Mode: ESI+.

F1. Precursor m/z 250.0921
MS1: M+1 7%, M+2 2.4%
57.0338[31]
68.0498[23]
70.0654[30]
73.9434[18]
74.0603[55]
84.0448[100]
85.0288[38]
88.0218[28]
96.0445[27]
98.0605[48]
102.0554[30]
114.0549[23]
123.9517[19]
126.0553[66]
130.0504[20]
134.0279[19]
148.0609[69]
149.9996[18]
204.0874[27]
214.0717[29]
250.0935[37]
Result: [M+H]+ of C9H15NO7; best candidate, uncertain: CC(O)C(NC(CCC(=O)O)C(=O)O)C(=O)O. Confidence 0.62. Observed at 0.8 min. CE 35.
Ranked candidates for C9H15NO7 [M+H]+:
- 62% CC(O)C(NC(CCC(=O)O)C(=O)O)C(=O)O
- 3% CC(N=CC1(O)OCC(O)C(O)C1O)C(=O)O
- 35% not listed
Peak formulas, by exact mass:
- m/z 57.0338 C3H5O+
- m/z 68.0498 C4H6N+
- m/z 70.0654 C4H8N+
- m/z 74.0603 C3H8NO+
- m/z 84.0448 C4H6NO+
- m/z 85.0288 C4H5O2+
- m/z 96.0445 C5H6NO+
- m/z 98.0605 C5H8NO+
- m/z 102.0554 C4H8NO2+
- m/z 114.0549 C5H8NO2+
- m/z 126.0553 C6H8NO2+
- m/z 130.0504 C5H8NO3+
- m/z 148.0609 C5H10NO4+
- m/z 204.0874 C8H14NO5+ (loss of CH2O2)
- m/z 214.0717 C9H12NO5+ (loss of 2 H2O)
- m/z 250.0935 C9H16NO7+ (precursor)

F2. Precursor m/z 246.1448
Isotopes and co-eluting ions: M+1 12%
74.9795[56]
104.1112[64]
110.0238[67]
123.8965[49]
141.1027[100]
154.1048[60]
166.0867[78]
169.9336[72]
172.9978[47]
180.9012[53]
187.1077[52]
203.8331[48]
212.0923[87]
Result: Best ion formula, uncertain: C10H20N3O4+. This spectrum alone may not be enough to confirm it. Some main peaks are unassigned, so the spectrum may be mixed. Observed at 4.8 min. CE 35.

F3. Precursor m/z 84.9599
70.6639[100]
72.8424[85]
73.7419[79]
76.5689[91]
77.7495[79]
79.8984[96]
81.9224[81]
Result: Likely inorganic or metal-containing ion. Confidence 0.80. Observed at 5.5 min. CE 35.

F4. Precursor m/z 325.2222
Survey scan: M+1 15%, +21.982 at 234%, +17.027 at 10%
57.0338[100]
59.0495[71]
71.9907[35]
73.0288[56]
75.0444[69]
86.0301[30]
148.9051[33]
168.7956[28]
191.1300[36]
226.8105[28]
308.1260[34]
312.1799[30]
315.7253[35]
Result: Best ion formula, uncertain: C15H33O7+. Confidence 0.56. Observed at 8.1 min. CE 35.
Peak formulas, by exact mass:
- m/z 57.0338 C3H5O+
- m/z 59.0495 C3H7O+
- m/z 73.0288 C3H5O2+
- m/z 75.0444 C3H7O2+

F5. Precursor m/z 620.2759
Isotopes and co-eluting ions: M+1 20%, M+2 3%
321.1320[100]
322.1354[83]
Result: Best ion formula, uncertain: C30H44NaO12+. What was isolated is the M+1 isotope of that ion. Confidence 0.68. Observed at 8.2 min. CE 35.

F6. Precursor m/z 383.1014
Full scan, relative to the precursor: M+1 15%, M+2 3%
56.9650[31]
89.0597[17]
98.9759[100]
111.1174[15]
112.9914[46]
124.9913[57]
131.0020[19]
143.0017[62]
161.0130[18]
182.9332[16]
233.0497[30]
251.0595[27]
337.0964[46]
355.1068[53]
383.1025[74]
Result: Likely calcium adduct ion: CaC16H23O8+. Confidence 0.82. Observed at 8.2 min. CE 35.

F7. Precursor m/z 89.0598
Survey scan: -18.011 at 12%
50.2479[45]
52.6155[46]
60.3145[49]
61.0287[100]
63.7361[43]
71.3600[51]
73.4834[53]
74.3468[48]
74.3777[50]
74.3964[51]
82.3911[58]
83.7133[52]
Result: The ion is C4H9O2+. This scan alone may not settle the call. Some main peaks are unassigned, so the spectrum may be mixed. Observed at 8.3 min. CE 35.

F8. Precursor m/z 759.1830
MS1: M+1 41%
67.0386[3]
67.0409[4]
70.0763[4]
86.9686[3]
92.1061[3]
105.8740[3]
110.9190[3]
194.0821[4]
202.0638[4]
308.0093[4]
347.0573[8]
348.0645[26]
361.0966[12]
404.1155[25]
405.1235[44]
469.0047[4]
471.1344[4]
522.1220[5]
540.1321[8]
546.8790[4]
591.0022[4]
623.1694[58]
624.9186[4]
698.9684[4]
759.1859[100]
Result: Ranked ion formulas (unconfirmed): C41H31N2O13+ 0.10. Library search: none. Observed at 8.7 min. CE 35.

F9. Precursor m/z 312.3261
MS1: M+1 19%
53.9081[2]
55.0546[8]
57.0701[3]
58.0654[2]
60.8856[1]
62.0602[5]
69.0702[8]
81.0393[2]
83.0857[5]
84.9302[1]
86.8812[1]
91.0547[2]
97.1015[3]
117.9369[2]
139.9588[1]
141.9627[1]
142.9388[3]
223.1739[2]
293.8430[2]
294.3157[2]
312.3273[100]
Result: Likely formula C20H41NO ([M+H]+, ion C20H42NO+). Confidence 0.81. Observed at 10.3 min. CE 35.
Ranked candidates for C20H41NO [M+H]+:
- 46% 2-[[(Z)-octadec-9-enyl]amino]ethanol, CCCCCCCCC=CCCCCCCCCNCCO
- 54% not listed
Peak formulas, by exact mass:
- m/z 55.0546 C4H7+
- m/z 57.0701 C4H9+
- m/z 58.0654 C3H8N+
- m/z 62.0602 C2H8NO+
- m/z 69.0702 C5H9+
- m/z 83.0857 C6H11+
- m/z 97.1015 C7H13+
- m/z 294.3157 C20H40N+ (loss of H2O)
- m/z 312.3273 C20H42NO+ (precursor)

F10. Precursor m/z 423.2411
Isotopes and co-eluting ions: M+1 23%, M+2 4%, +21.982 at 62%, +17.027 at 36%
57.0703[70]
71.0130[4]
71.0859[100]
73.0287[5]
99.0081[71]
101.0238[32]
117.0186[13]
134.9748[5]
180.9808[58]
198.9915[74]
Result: Tentatively Docusate, CCCCC(CC)COC(=O)CC(C(=O)OCC(CC)CCCC)S(=O)(=O)O or a related isomer (C20H38O7S, [M+H]+). Confidence 0.57. Observed at 10.8 min. CE 35.
Ranked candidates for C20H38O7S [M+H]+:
- 46% Docusate, CCCCC(CC)COC(=O)CC(C(=O)OCC(CC)CCCC)S(=O)(=O)O
- 7% 1,4-di(octan-3-yloxy)-1,4-dioxobutane-2-sulfonic acid, CCCCCC(CC)OC(=O)CC(C(=O)OC(CC)CCCCC)S(=O)(=O)O
- 5% 1,4-di(octan-2-yloxy)-1,4-dioxobutane-2-sulfonic acid, CCCCCCC(C)OC(=O)CC(C(=O)OC(C)CCCCCC)S(=O)(=O)O
- 5% 1,4-dioctoxy-1,4-dioxobutane-2-sulfonic acid, CCCCCCCCOC(=O)CC(C(=O)OCCCCCCCC)S(=O)(=O)O
- 5% 1,4-di(octan-4-yloxy)-1,4-dioxobutane-2-sulfonic acid, CCCCC(CCC)OC(=O)CC(C(=O)OC(CCC)CCCC)S(=O)(=O)O
- 32% not listed
Peak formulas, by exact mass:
- m/z 57.0703 C4H9+
- m/z 71.0130 C3H3O2+
- m/z 71.0859 C5H11+
- m/z 73.0287 C3H5O2+
- m/z 99.0081 C4H3O3+
- m/z 101.0238 C4H5O3+
- m/z 117.0186 C4H5O4+
- m/z 134.9748 C3H3O4S+
- m/z 180.9808 C4H5O6S+
- m/z 198.9915 C4H7O7S+

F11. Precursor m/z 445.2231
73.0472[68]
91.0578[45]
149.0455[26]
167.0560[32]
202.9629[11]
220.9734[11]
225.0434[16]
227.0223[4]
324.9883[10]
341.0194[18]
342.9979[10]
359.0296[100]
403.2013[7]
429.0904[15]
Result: The ion is C20H38NaO7S+. Another ion of the same compound would help confirm this. Some main peaks are unassigned, so the spectrum may be mixed. The spectrum may be mixed. Observed at 10.8 min. CE 35.

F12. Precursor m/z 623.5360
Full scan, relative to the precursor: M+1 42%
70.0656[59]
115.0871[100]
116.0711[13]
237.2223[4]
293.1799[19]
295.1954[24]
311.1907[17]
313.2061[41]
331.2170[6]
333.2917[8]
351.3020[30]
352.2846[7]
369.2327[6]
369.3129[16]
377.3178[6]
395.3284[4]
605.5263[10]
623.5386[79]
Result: Likely formula C37H70N2O5 ([M+H]+, ion C37H71N2O5+). Confidence 0.73. Observed at 11.7 min. CE 35.
Peak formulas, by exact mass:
- m/z 70.0656 C4H8N+
- m/z 115.0871 C5H11N2O+
- m/z 116.0711 C5H10NO2+
- m/z 237.2223 C16H29O+
- m/z 333.2917 C21H37N2O+
- m/z 351.3020 C21H39N2O2+
- m/z 369.3129 C21H41N2O3+
- m/z 377.3178 C23H41N2O2+
- m/z 395.3284 C23H43N2O3+
- m/z 605.5263 C37H69N2O4+ (loss of H2O)
- m/z 623.5386 C37H71N2O5+ (precursor)

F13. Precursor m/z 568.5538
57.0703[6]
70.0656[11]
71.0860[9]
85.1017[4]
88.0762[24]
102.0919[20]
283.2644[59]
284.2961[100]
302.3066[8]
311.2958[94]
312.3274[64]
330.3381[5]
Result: Low-mass fragments fit 102.0919 C5H12NO+, 88.0762 C4H10NO+, 71.0860 C5H11+, 70.0656 C4H8N+, 57.0703 C4H9+. Formula: undetermined. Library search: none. Observed at 11.7 min. CE 35.

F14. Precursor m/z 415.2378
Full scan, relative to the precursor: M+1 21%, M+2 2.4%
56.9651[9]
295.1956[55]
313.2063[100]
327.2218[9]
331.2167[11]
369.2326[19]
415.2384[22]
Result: Neutral losses: CH2O2 to 369.2326. Ranked ion formulas (unconfirmed): C18H41O6P2+ 0.68. Top candidate: [M+H]+ of C18H40O6P2. If C18H41O6P2+: assigned ions: 369.2326 C17H39O4P2+, 331.2167 C14H37O4P2+, 327.2218 C15H37O3P2+, 313.2063 C14H35O3P2+. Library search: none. Observed at 11.7 min. CE 35.

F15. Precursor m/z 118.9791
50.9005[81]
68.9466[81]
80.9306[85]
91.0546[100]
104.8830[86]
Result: Likely inorganic or metal-containing ion. Confidence 0.65. The spectrum may be mixed. Observed at 12.7 min. CE 35.

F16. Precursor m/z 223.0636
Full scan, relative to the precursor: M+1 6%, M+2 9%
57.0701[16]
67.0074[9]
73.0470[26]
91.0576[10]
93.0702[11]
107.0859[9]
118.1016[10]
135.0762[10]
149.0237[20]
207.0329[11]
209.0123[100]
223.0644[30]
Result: Likely metal adduct ion. Confidence 0.55. Observed at 13.5 min. CE 35.

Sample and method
Sample origin: Vibrio cholerae
Instrument: Thermo Fusion Orbitrap
This injection: strain: N16961 background; material: bacterial cells; method: rp pos; factor: mutanat; sample source: Bacterial origin
Study: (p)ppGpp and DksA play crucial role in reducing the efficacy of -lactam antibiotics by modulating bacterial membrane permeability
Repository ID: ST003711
